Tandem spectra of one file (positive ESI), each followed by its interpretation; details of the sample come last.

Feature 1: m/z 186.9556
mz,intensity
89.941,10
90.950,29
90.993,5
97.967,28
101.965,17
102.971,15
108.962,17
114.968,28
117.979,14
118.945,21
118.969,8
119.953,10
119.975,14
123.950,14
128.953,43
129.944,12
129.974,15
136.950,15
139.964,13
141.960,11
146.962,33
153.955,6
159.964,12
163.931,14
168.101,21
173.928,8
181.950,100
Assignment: Reads as inorganic or metal-containing ion. Retention 1.8 min.

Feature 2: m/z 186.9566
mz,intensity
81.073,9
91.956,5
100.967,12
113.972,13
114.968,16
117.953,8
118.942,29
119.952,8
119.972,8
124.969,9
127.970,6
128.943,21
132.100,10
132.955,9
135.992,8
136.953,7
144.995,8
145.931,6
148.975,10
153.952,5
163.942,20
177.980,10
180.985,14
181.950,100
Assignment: Reads as inorganic or metal-containing ion. Retention 1.3 min.

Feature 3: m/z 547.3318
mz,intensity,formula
87.044,10,C4H7O2+
89.060,100,C4H9O2+ (piece *CCOCCO)
90.063,3,
107.071,3,
131.070,5,C6H11O3+
133.085,99,C6H13O3+ (piece *CCOCCOCCO)
134.086,4,
135.090,4,
175.095,5,C8H15O4+
177.112,52,C8H17O4+ (piece *CCOCCOCCOCCO)
178.114,4,
221.137,10,C10H21O5+ (piece *CCOCCOCCOCCOCCO)
265.161,4,
547.333,18,C24H51O13+ precursor
Assignment: Likely dodecaethylene glycol, OCCOCCOCCOCCOCCOCCOCCOCCOCCOCCOCCOCCO (C24H50O13, [M+H]+). Retention 1.7 min.
Ranked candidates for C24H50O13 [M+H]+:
- dodecaethylene glycol, OCCOCCOCCOCCOCCOCCOCCOCCOCCOCCOCCOCCO, p=71%
- none of these, p=29%

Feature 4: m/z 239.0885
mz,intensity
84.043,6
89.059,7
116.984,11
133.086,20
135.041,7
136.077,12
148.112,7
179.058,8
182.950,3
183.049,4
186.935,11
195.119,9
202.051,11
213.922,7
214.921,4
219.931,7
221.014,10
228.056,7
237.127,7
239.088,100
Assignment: Low-mass fragments fit 133.086 C6H13O3+, 89.059 C4H9O2+, 84.043 C4H6NO+. Possible markers: 133.086 (polyethylene glycol unit), 89.059 (polyethylene glycol unit), 84.043 (glutamate or glutamine fragment). No confident formula. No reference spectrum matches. Retention 0.8 min.

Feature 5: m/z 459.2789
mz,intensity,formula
87.043,10,
89.059,100,C4H9O2+ (piece *CCOCCO)
121.064,3,
133.086,100,C6H13O3+ (piece *CCOCCOCCO)
134.091,7,
147.085,3,
175.111,3,
177.111,40,C8H17O4+ (piece *CCOCCOCCOCCO)
187.131,4,
193.084,3,
195.118,3,
221.134,6,
265.900,4,
266.178,4,
309.190,6,C14H29O7+ (piece *CCOCCOCCOCCOCCOCCOCCO)
360.996,4,
371.240,5,
380.832,4,
391.022,3,
397.810,3,
400.423,4,
411.819,5,
415.255,16,C18H39O10+
416.253,6,
443.168,4,
456.204,5,
457.210,3,
459.275,16,C20H43O11+ precursor
Assignment: Likely decaethylene glycol, OCCOCCOCCOCCOCCOCCOCCOCCOCCOCCO (C20H42O11, [M+H]+). Retention 0.7 min.
Ranked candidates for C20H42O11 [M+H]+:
- decaethylene glycol, OCCOCCOCCOCCOCCOCCOCCOCCOCCOCCO, p=85%
- none of these, p=15%

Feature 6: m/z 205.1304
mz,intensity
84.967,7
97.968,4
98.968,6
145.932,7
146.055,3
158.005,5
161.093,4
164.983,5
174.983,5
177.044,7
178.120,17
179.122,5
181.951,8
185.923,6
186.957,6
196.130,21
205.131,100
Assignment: Best ion formula, uncertain: C10H18N2NaO+. A better scan would help confirm this. Retention 1.3 min.

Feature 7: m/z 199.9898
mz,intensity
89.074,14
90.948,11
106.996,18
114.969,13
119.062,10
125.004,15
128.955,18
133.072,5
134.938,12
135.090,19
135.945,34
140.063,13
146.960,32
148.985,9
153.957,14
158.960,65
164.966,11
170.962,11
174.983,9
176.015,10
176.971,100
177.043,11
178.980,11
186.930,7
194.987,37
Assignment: Reads as inorganic or metal-containing ion. Retention 1.1 min.

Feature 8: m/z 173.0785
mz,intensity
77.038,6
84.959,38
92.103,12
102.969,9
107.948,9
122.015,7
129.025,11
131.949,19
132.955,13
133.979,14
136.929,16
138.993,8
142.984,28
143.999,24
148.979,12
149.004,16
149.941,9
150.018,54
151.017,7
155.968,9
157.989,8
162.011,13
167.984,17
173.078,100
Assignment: Best ion formula, uncertain: C6H14NaO4+. This spectrum alone may not be enough to confirm it. Much of the strong signal is not assigned to this ion. Retention 1.1 min.

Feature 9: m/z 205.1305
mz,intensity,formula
91.055,6,
145.001,3,
146.958,3,
153.957,3,
158.004,5,
159.966,3,
163.936,3,
165.003,3,
165.038,4,
167.041,4,
178.120,35,C9H17NNaO+
179.120,3,
180.141,1,
181.948,3,
193.014,4,
196.126,3,
198.997,5,
205.131,100,C10H18N2NaO+ precursor
Assignment: Composition C10H18N2NaO+; not identified further. A better scan would help confirm this. Retention 1.9 min.

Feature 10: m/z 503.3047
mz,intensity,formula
87.045,18,C4H7O2+
89.060,92,C4H9O2+ (piece *CCOCCO)
107.069,10,
131.072,10,
132.074,6,
133.086,100,C6H13O3+ (piece *CCOCCOCCO)
134.091,10,
166.066,5,
175.095,13,C8H15O4+
177.109,46,
182.057,5,
207.884,6,
221.145,9,
222.139,6,
238.944,6,
239.140,7,
255.028,7,
265.161,14,
306.075,7,
309.197,6,
320.043,7,
330.396,8,
371.903,7,
402.832,8,
418.811,6,
442.817,9,
483.796,6,
490.295,6,
Assignment: Likely undecaethylene glycol, OCCOCCOCCOCCOCCOCCOCCOCCOCCOCCOCCO (C22H46O12, [M+H]+). A better scan would help confirm this. Retention 0.8 min.
Ranked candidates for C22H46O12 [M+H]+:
- undecaethylene glycol, OCCOCCOCCOCCOCCOCCOCCOCCOCCOCCOCCO, p=79%
- none of these, p=21%

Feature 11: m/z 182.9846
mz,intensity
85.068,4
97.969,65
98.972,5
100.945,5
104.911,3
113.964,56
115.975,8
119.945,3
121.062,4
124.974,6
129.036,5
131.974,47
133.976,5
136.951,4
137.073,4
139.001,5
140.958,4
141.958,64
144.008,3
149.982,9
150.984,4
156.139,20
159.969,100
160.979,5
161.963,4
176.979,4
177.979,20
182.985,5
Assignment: Reads as inorganic or metal-containing ion. Retention 1.3 min.

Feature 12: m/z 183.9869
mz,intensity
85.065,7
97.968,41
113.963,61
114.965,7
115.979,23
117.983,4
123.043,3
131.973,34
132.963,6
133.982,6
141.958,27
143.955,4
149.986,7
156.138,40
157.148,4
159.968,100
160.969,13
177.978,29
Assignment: Reads as inorganic or metal-containing ion. Retention 1.3 min.

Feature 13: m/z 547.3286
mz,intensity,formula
87.044,9,C4H7O2+
89.060,100,
90.052,9,
107.071,10,
115.963,10,
133.084,70,
133.168,8,
149.988,9,
175.093,15,
177.111,43,
221.137,22,
283.109,7,
283.170,8,C19H23O2+
293.138,12,C16H21O5+
319.933,8,
339.198,10,C19H31O3S+
364.128,10,
446.831,8,
475.764,11,
487.079,11,
488.241,8,
490.801,8,
503.299,32,
504.310,9,
538.212,8,
544.258,13,
545.275,9,
547.324,8,C28H51O8S+ precursor
Assignment: Best ion formula, uncertain: C28H51O8S+. Retention 1.2 min.
Ranked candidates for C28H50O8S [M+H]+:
- CCCCCCCCCCCCOCCOCCOCCOCCOCCOS(=O)(=O)c1ccccc1, p=15%
- none of these, p=85%

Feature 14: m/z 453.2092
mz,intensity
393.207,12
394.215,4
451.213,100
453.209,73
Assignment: Best ion formula, uncertain: C18H38KO10+. This ion alone may not settle the call. Retention 0.7 min.

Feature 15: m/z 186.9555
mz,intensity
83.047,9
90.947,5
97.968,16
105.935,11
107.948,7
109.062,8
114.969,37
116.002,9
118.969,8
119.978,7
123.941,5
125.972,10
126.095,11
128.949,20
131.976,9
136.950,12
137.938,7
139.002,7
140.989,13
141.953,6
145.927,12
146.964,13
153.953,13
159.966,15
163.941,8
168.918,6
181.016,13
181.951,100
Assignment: Reads as inorganic or metal-containing ion. Retention 1.0 min.

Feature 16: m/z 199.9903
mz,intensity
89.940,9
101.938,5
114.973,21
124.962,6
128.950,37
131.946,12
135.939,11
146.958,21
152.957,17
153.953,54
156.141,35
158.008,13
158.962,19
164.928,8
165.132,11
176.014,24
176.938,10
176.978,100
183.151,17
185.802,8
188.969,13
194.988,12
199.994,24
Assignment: Reads as inorganic or metal-containing ion. Retention 1.6 min.

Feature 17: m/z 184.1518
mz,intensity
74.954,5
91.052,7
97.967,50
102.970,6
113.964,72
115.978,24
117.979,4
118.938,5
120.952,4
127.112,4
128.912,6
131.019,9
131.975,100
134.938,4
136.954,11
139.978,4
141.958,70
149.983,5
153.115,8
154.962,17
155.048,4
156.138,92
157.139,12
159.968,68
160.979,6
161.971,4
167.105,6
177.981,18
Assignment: Reads as inorganic or metal-containing ion. Retention 1.8 min.

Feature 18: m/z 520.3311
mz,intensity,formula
88.048,9,
89.060,83,C4H9O2+ (piece *CCOCCO)
90.067,10,
95.047,9,
119.064,8,
133.085,100,C6H13O3+ (piece *CCOCCOCCO)
174.981,7,
177.111,70,C8H17O4+ (piece *CCOCCOCCOCCO)
221.140,19,C13H19NO2+•
237.139,10,
241.099,8,
267.196,9,C16H27O3+
291.060,9,
303.080,7,
320.874,7,
327.200,14,C14H31O8+ (piece *OCCOCCOCCOCCOCCOCCOCCO)
329.898,7,
379.168,10,
412.678,8,
427.414,9,
429.365,7,
457.781,8,
459.279,8,C20H43O11+ (piece *OCCOCCOCCOCCOCCOCCOCCOCCOCCOCCO)
461.497,7,
498.005,10,
503.305,76,C22H47O12+
505.316,13,
520.336,22,C22H50NO12+ precursor
Assignment: Likely undecaethylene glycol, OCCOCCOCCOCCOCCOCCOCCOCCOCCOCCOCCO (C22H46O12, [M+NH4]+). Retention 1.0 min.
Ranked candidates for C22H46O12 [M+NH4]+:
- undecaethylene glycol, OCCOCCOCCOCCOCCOCCOCCOCCOCCOCCOCCO, p=76%
- none of these, p=24%

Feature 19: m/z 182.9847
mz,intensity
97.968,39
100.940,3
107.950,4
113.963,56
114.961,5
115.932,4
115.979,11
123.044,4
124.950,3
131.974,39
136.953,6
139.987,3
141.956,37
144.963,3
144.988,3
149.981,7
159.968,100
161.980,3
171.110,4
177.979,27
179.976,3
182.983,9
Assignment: Reads as inorganic or metal-containing ion. Retention 0.7 min.

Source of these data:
Sample origin: Homo sapiens
Acquired on: maXis
Material: feces (swab extract)
Extract: 90% ethanol-water
Data set: AMG Veg 500 09222016
Keywords: fecal, American Gut, plant eaters
